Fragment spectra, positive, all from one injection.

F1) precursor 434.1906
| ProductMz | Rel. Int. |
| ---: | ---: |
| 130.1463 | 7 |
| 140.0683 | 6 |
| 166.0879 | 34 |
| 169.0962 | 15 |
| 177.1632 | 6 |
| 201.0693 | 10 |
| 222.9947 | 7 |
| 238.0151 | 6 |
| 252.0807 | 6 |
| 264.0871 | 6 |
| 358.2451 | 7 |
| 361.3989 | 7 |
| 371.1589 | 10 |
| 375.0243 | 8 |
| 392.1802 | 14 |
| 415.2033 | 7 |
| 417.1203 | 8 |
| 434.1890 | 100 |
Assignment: Ion formula probably C25H28N3O2S+. A better scan would help confirm this. Eluted at 50 s.

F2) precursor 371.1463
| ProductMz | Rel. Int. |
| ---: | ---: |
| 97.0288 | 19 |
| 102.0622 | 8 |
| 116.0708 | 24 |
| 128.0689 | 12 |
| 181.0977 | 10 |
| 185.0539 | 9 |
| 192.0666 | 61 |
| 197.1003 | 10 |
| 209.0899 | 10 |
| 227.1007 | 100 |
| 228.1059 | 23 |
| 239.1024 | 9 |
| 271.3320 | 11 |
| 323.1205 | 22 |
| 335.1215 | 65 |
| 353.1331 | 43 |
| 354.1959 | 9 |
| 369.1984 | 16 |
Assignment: Low-mass fragments fit 116.0708 C5H10NO2+, 97.0288 C5H5O2+. No confident formula. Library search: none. Eluted at 94 s.

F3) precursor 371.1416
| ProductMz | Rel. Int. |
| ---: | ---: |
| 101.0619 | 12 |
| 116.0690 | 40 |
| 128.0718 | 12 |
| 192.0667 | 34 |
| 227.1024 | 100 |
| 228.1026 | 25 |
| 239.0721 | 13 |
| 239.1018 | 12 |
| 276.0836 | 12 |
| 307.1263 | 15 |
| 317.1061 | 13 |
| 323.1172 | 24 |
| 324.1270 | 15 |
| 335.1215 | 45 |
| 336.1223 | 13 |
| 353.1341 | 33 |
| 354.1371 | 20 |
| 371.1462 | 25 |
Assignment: Losses from the precursor: 2 H2O to 335.1215, CH2O2 + H2O to 307.1263. No confident formula. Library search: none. Eluted at 86 s.

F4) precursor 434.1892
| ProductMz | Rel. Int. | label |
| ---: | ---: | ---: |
| 88.9795 | 6 |  |
| 120.0785 | 7 | C6H11NNa+ |
| 121.0828 | 7 |  |
| 166.0845 | 32 | C7H13NNaO2+ |
| 168.0654 | 6 | C9H9N2Na+• |
| 169.1040 | 8 | C10H17S+ |
| 201.0689 | 12 |  |
| 227.0204 | 6 |  |
| 244.1102 | 6 |  |
| 254.9110 | 6 |  |
| 267.1320 | 6 | C14H18N3NaO+• |
| 269.1993 | 6 |  |
| 300.1670 | 6 | C15H23N3NaO2+ loss of C8H6S |
| 323.1647 | 12 |  |
| 361.1550 | 7 |  |
| 366.1786 | 7 |  |
| 392.1703 | 6 |  |
| 434.1884 | 100 | C23H29N3NaO2S+ precursor |
Assignment: Tentatively Acetophenazine, CC(=O)c1ccc2c(c1)N(CCCN1CCN(CCO)CC1)c1ccccc1S2 or a related isomer (C23H29N3O2S, [M+Na]+). A better scan would help confirm this. Estimated probability 0.60. Eluted at 51 s.
Structure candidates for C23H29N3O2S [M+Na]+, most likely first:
31% Acetophenazine, CC(=O)c1ccc2c(c1)N(CCCN1CCN(CCO)CC1)c1ccccc1S2
69% none of these

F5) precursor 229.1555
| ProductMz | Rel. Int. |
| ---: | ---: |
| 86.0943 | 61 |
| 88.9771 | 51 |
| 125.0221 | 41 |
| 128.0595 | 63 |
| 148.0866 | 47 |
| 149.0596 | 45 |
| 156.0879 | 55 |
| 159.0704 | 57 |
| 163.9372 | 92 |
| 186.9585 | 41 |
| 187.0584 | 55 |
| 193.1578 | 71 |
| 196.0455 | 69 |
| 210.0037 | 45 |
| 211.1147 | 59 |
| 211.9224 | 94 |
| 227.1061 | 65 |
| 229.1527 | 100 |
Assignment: Ion formula probably C11H21N2O3+. A better scan would help confirm this. Much of the strong signal is not assigned to this ion. Eluted at 76 s.

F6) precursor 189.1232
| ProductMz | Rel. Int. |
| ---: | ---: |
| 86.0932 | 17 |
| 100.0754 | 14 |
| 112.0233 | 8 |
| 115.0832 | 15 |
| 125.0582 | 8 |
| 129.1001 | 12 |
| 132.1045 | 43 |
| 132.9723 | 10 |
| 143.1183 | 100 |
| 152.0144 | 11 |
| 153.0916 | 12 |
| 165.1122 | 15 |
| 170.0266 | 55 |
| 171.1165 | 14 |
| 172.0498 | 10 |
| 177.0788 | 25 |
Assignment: Ion C8H17N2O3+, likely [M+H]+ of C8H16N2O3; structure open. Eluted at 59 s.

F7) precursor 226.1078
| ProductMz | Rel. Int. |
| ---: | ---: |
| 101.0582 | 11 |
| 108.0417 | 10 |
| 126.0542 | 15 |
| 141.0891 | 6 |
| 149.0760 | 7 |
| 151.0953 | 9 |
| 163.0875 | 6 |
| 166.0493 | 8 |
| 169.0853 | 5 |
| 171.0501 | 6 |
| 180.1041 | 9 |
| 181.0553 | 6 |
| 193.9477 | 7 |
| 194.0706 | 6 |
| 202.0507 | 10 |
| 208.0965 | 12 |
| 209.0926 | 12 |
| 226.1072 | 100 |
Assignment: Ion C11H16NO4+, likely [M+H]+ of C11H15NO4; structure open. Eluted at 36 s.

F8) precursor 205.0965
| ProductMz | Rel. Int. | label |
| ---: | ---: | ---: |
| 80.0482 | 4 |  |
| 88.0302 | 3 |  |
| 118.0663 | 16 |  |
| 124.0434 | 4 |  |
| 132.0820 | 4 |  |
| 142.0645 | 5 | C10H8N+ loss of CH5NO2 |
| 144.0809 | 6 | C10H10N+ loss of CH3NO2 |
| 146.0001 | 3 |  |
| 146.0605 | 37 | C9H8NO+ loss of C2H5NO |
| 147.0635 | 4 |  |
| 159.0915 | 11 | C10H11N2+ tryptophan immonium |
| 186.0916 | 4 |  |
| 188.0699 | 100 | C11H10NO2+ loss of NH3 |
| 189.0697 | 6 |  |
| 203.0845 | 6 |  |
| 205.0954 | 13 | C11H13N2O2+ precursor |
Assignment: Likely Tryptophan, NC(Cc1c[nH]c2ccccc12)C(=O)O (C11H12N2O2, [M+H]+). Estimated probability 0.82. Eluted at 113 s.
Structure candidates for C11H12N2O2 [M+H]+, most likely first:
82% Tryptophan, NC(Cc1c[nH]c2ccccc12)C(=O)O
18% none of these

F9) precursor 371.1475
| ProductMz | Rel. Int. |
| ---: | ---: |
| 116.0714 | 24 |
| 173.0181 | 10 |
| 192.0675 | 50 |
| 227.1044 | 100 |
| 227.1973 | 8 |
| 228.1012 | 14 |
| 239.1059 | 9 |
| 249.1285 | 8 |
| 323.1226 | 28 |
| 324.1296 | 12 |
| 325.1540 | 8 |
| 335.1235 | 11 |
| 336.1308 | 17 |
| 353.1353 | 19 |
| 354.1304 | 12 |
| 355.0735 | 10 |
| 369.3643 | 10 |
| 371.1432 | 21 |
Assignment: Losses from the precursor: H2O to 353.1353. No confident formula. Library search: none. Eluted at 92 s.

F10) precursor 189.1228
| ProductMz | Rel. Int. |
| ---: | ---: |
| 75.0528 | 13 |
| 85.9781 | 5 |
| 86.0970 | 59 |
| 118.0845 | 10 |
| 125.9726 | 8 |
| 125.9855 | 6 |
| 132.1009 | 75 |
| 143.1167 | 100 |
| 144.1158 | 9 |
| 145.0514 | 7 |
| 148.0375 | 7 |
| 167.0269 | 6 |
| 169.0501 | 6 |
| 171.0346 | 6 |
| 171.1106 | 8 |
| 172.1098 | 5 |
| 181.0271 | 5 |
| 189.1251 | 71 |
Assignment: Losses from the precursor: CH2O2 to 143.1167. Candidate ion formulas, none certain: C8H17N2O3+ (38% of fragment height). The first would be C8H16N2O3 as [M+H]+. Assuming C8H17N2O3+: fragment formulas: 143.1167 C7H15N2O+, 132.1009 C6H14NO2+, 86.0970 C5H12N+. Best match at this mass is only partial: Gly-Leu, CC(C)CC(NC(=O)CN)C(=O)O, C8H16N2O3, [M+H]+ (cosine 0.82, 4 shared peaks). Eluted at 67 s.

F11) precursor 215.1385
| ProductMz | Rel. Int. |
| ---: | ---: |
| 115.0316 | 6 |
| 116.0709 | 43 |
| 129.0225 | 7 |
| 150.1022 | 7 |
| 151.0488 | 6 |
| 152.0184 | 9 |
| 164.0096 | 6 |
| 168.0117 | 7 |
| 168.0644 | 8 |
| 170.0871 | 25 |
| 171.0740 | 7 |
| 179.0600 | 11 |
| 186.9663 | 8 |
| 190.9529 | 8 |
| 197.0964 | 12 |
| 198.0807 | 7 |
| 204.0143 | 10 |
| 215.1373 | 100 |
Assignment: Ion formula probably C10H19N2O3+. A better scan would help confirm this. Eluted at 38 s.

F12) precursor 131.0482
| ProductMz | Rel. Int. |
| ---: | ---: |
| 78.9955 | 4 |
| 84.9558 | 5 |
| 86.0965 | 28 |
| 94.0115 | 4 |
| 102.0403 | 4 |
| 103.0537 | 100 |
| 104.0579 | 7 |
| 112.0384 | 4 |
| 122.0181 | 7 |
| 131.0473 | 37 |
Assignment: Losses from the precursor: CO to 103.0537. Low-mass fragments fit 103.0537 C8H7+. No confident formula. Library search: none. Eluted at 48 s.

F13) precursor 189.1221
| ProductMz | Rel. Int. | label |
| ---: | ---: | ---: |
| 75.0580 | 7 |  |
| 76.0565 | 6 |  |
| 86.0932 | 12 |  |
| 88.0397 | 9 | C3H6NO2+ loss of C5H11NO |
| 128.1074 | 5 | C7H14NO+ loss of CH3NO2 |
| 132.1008 | 56 | C6H14NO2+ loss of C2H3NO |
| 142.0844 | 5 |  |
| 143.0759 | 8 |  |
| 143.1183 | 100 | C7H15N2O+ loss of CH2O2 |
| 144.9754 | 5 |  |
| 170.0223 | 7 |  |
| 171.0783 | 5 |  |
| 171.1124 | 9 | C8H15N2O2+ loss of H2O |
| 175.0644 | 8 |  |
| 178.9715 | 5 |  |
| 181.9592 | 7 |  |
| 187.0661 | 7 |  |
| 189.1230 | 34 | C8H17N2O3+ precursor |
Assignment: Ion C8H17N2O3+, likely [M+H]+ of C8H16N2O3; structure open. Likely class: Carboxylic acids and derivatives. A better scan would help confirm this. Estimated probability 0.84. Eluted at 62 s.
Structure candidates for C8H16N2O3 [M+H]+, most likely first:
14% Gly-Ile, CCC(C)C(NC(=O)CN)C(=O)O
86% none of these

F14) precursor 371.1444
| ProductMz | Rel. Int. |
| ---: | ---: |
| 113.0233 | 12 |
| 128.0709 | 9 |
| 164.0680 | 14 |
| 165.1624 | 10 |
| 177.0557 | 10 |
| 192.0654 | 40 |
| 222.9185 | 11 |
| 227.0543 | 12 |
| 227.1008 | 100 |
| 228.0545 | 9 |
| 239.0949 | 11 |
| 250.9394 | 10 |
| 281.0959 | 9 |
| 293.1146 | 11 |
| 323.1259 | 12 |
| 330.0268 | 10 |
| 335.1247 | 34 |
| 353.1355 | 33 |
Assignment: Low-mass fragments fit 128.0709 C6H10NO2+, 113.0233 C5H5O3+. No confident formula. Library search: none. Eluted at 86 s.

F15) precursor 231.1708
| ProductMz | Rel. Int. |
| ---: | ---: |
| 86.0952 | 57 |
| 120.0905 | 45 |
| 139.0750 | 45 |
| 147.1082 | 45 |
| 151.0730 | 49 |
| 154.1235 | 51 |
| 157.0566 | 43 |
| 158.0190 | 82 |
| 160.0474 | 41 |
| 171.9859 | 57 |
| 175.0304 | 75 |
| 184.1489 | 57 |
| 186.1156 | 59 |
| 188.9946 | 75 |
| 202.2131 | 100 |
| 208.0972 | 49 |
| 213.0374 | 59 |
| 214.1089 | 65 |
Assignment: Ion formula probably C11H23N2O3+. A better scan would help confirm this. Eluted at 107 s.

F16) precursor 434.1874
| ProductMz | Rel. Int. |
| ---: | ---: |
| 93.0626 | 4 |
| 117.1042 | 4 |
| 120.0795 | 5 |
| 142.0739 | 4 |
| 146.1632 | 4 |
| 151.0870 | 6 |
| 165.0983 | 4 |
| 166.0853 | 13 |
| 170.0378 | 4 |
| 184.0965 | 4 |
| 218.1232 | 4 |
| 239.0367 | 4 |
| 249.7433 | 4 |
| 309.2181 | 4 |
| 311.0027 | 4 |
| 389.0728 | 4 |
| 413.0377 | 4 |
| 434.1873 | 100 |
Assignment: Ion formula probably C23H29N3NaO2S+. A better scan would help confirm this. Eluted at 52 s.

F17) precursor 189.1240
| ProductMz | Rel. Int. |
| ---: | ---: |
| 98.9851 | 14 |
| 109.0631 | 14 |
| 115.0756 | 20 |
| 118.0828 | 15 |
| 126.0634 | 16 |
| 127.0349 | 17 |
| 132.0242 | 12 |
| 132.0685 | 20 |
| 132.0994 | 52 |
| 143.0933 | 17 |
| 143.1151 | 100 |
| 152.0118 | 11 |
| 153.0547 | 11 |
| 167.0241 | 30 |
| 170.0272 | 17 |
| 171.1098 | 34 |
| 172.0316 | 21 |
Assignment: Ion C8H17N2O3+, likely [M+H]+ of C8H16N2O3; structure open. Eluted at 61 s.

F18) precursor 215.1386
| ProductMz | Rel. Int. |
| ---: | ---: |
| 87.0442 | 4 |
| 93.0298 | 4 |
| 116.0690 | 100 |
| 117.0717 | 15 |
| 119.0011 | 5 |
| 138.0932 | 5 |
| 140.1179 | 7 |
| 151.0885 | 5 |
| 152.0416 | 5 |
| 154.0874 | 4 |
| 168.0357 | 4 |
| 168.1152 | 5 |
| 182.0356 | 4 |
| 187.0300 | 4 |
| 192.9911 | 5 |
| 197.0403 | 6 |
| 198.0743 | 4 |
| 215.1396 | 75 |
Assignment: Composition C10H19N2O3+; not identified further. A better scan would help confirm this. Much of the strong signal is not assigned to this ion. Eluted at 47 s.

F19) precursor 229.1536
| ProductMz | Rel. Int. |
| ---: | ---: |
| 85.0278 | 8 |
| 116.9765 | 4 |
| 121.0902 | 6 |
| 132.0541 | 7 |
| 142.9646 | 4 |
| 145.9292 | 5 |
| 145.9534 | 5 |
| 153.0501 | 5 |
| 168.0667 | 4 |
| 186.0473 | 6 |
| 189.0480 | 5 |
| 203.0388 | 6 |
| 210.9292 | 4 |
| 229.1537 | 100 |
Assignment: Ion formula probably C11H21N2O3+. A better scan would help confirm this. Eluted at 85 s.

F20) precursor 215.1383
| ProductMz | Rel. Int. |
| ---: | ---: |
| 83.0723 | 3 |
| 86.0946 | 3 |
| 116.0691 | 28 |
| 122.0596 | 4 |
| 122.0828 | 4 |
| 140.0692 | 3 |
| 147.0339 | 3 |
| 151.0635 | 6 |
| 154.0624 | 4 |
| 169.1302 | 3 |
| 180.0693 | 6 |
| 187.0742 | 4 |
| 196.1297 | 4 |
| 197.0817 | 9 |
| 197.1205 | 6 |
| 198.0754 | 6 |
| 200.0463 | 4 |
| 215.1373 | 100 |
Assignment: Composition C10H19N2O3+; not identified further. A better scan would help confirm this. Eluted at 37 s.

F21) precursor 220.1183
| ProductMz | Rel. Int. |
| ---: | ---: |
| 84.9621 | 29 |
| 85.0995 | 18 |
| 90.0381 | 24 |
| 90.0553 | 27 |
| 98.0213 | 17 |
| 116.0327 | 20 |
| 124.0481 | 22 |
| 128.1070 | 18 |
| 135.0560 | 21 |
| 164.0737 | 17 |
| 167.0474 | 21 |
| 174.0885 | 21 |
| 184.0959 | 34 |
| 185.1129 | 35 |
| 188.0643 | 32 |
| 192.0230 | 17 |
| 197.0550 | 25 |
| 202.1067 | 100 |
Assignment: Losses from the precursor: H2O to 202.1067, 2 H2O to 184.0959. Low-mass fragments fit 128.1070 C7H14NO+, 90.0553 C3H8NO2+. No confident formula. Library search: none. Eluted at 80 s.

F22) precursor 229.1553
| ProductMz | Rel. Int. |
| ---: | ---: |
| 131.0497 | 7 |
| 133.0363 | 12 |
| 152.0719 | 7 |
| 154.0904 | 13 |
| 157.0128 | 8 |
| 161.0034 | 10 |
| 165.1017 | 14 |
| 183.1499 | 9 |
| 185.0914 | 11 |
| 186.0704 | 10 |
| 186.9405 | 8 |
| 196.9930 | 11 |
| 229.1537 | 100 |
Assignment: Composition C11H21N2O3+; not identified further. A better scan would help confirm this. Eluted at 87 s.

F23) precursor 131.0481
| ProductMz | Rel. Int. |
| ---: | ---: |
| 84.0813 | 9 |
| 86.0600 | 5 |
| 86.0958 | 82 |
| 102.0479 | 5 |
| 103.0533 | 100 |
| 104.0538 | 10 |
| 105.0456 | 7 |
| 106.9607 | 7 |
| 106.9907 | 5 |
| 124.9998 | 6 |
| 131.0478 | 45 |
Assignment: Losses from the precursor: CO to 103.0533. Low-mass fragments fit 103.0533 C8H7+. No confident formula. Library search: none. Eluted at 47 s.

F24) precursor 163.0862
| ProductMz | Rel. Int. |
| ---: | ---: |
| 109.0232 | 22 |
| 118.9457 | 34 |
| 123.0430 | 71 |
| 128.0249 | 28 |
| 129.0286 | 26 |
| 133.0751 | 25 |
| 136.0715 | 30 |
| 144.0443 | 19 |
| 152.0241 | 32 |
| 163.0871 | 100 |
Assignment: Composition C9H11N2O+; not identified further. Another ion of the same compound would help confirm this. Eluted at 39 s.

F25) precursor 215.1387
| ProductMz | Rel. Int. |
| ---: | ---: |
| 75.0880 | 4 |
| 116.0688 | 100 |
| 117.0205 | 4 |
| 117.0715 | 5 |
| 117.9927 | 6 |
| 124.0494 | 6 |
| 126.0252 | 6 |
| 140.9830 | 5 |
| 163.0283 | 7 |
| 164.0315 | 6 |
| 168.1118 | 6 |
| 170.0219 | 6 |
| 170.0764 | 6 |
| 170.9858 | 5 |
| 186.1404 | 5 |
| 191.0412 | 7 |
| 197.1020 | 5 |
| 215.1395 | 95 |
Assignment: Ion formula probably C10H19N2O3+. Eluted at 44 s.

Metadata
Organism: Homo sapiens
Mass spectrometer: maXis
Study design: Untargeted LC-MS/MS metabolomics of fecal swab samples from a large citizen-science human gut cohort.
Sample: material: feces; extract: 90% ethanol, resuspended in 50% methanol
Data set: AmericanGut3K dataset
